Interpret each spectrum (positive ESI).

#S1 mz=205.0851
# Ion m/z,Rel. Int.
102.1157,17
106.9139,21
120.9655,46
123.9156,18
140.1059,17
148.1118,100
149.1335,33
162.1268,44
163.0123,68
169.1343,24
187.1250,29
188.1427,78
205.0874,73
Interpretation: Unknown. Retention 5070 s.

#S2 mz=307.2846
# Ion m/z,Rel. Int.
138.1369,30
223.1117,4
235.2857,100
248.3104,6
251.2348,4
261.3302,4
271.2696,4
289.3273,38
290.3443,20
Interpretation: Ion formula C18H35N4+; adduct and structure open. A better scan would help confirm this. Retention 4741 s.

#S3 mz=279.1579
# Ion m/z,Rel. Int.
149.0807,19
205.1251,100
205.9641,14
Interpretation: Tentative composition C16H23O4+. Much of the strong signal is not assigned to this ion. Retention 5171 s.

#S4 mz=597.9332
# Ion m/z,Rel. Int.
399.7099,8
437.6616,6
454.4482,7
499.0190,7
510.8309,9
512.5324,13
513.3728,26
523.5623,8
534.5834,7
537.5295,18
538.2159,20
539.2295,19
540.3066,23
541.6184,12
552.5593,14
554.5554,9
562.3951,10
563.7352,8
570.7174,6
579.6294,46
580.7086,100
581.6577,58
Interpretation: Likely inorganic or metal-containing ion. Confidence 0.65. Retention 5168 s.

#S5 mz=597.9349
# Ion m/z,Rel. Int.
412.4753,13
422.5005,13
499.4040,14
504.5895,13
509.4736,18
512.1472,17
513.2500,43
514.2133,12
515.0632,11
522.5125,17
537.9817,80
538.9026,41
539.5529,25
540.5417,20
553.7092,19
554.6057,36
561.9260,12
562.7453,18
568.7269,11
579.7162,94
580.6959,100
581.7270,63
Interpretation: Likely inorganic or metal-containing ion. Confidence 0.65. Retention 4790 s.

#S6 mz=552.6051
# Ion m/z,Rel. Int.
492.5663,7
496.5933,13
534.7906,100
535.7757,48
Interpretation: Tentative composition C37H78NO+. Retention 5239 s.

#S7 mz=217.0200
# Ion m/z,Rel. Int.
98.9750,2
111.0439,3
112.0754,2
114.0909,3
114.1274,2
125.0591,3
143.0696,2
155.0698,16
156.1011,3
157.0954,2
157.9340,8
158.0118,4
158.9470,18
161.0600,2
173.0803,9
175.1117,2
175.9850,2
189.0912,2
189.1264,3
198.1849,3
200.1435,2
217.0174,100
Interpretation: No confident match or formula. Retention 4755 s.

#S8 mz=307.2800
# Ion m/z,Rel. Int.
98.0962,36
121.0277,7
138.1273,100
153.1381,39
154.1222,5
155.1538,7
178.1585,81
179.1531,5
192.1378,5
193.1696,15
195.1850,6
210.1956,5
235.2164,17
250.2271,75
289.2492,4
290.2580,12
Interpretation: Small ions: 98.0962 C6H12N+. Retention 5289 s.

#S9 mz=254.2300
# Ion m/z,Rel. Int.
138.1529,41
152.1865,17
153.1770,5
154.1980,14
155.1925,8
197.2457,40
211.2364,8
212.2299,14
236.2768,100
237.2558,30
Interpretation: Tentative composition C15H29N2O+. What was isolated is the M+1 isotope of that ion. Retention 4775 s.

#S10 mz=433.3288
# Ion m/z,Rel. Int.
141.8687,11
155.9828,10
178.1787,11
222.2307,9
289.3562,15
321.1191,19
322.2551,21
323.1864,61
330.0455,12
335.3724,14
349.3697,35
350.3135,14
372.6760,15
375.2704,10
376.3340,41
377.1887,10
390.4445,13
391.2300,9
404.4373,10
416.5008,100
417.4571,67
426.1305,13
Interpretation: Tentative composition C27H45O4+. Much of the strong signal is not assigned to this ion. Retention 5244 s.

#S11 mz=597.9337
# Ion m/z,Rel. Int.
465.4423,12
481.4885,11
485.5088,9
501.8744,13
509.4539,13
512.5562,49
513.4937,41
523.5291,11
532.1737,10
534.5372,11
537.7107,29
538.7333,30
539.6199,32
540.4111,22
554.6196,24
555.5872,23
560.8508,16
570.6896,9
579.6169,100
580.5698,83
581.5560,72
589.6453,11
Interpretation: Likely inorganic or metal-containing ion. Confidence 0.65. Retention 5108 s.

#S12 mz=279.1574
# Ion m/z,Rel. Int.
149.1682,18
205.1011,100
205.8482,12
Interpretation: Tentative composition C16H23O4+. Retention 4987 s.

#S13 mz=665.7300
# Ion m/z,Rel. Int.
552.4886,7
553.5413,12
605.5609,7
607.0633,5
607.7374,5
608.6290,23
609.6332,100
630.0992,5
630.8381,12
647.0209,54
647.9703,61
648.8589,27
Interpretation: Likely inorganic or metal-containing ion. Confidence 0.65. Retention 5226 s.

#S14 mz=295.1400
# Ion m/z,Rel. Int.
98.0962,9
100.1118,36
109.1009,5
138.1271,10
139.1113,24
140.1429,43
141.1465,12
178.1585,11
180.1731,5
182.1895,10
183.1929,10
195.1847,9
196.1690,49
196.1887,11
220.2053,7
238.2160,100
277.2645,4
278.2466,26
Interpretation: Small ions: 140.1429 C9H18N+, 139.1113 C9H15O+, 138.1271 C9H16N+, 100.1118 C6H14N+, 98.0962 C6H12N+. Retention 4745 s.

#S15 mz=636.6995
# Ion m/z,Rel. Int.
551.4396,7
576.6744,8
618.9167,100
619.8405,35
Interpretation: Tentative composition C43H90NO+. Retention 5148 s.

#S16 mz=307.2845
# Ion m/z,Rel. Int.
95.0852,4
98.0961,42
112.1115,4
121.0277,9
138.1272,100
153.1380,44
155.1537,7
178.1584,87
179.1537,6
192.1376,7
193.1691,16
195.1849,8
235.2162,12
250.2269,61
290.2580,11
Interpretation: Tentatively CCC1CC(=NN=C2CC(C)(C)NC(C)(C)C2)CC(C)(C)N1 or a related isomer (C18H34N4, [M+H]+). Confidence 0.51. Retention 4916 s.
Chance of each structure for C18H34N4 [M+H]+: CC1(C)CC(=NN=C2CC(C)(C)NC(C)(C)C2)CC(C)(C)N1, p=0.22; CCC1CC(=NN=C2CC(C)(C)NC(C)(C)C2)CC(C)(C)N1, p=0.09; something else, p=0.69
Peaks: 290.2580: C18H32N3+ (loss of NH3); 250.2269: C15H28N3+ (loss of C3H7N); 235.2162: C15H27N2+ (loss of C3H8N2); 195.1849: C12H23N2+; 193.1691: C12H21N2+; 179.1537: C11H19N2+; 178.1584: C12H20N+; 155.1537: C9H19N2+; 153.1380: C9H17N2+; 138.1272: C9H16N+; 112.1115: C7H14N+; 98.0961: C6H12N+; 95.0852: C7H11+

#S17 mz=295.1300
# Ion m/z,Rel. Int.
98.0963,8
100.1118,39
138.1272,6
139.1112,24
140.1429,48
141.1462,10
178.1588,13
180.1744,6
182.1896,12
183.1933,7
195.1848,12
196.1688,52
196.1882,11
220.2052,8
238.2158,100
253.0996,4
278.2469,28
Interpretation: Small ions: 140.1429 C9H18N+, 138.1272 C9H16N+, 100.1118 C6H14N+, 98.0963 C6H12N+. Retention 5005 s.

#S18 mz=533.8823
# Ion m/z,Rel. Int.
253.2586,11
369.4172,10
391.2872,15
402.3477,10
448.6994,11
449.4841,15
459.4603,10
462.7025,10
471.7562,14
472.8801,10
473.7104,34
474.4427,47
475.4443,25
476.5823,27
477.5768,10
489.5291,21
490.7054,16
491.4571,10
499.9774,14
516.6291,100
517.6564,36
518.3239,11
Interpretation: Likely inorganic or metal-containing ion. A better scan would help confirm this. Confidence 0.78. Retention 4871 s.

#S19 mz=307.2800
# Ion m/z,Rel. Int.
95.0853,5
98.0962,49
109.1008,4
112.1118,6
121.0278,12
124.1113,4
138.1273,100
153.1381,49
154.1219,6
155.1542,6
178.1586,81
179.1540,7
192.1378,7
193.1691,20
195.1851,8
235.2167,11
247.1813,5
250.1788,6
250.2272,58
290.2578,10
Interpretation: Small ions: 98.0962 C6H12N+. Retention 5161 s.

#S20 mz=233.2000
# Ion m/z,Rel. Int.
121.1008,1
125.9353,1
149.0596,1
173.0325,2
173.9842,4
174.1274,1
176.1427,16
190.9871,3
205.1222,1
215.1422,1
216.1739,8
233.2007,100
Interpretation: Neutral losses: NH3 to 216.1739. Tentative formulas, best first: C15H25N2+ (score 0.90, explains 51%). If right, neutral C15H24N2, [M+H]+. Under C15H25N2+: fragment formulas: 216.1739 C15H22N+, 176.1427 C12H18N+, 174.1274 C12H16N+, 121.1008 C9H13+. Retention 4981 s.

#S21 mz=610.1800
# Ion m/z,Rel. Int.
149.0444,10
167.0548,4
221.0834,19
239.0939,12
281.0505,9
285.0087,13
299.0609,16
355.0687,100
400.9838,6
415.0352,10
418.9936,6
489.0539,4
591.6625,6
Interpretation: Likely siloxane background ion. Confidence 0.95. Retention 5260 s.

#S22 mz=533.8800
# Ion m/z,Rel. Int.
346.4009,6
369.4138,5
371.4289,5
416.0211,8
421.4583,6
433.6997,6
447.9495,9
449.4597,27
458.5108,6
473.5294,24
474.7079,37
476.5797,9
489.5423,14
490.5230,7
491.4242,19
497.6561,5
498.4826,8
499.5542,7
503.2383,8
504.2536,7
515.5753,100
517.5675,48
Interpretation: Likely inorganic or metal-containing ion. A better scan would help confirm this. Confidence 0.76. Retention 4760 s.

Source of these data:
Organism or sample type: Homo sapiens
MS platform: LTQ Orbitrap Velos
Preparation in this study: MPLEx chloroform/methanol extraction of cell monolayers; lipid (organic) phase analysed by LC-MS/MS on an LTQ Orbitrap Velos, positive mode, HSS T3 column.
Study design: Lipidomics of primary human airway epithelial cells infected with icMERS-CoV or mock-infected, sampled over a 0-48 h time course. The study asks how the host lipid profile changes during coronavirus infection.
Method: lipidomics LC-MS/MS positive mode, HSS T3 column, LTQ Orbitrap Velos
Time: 36 h
Treatment: icMERS-CoV infection
Material: primary human airway epithelial cells
Project: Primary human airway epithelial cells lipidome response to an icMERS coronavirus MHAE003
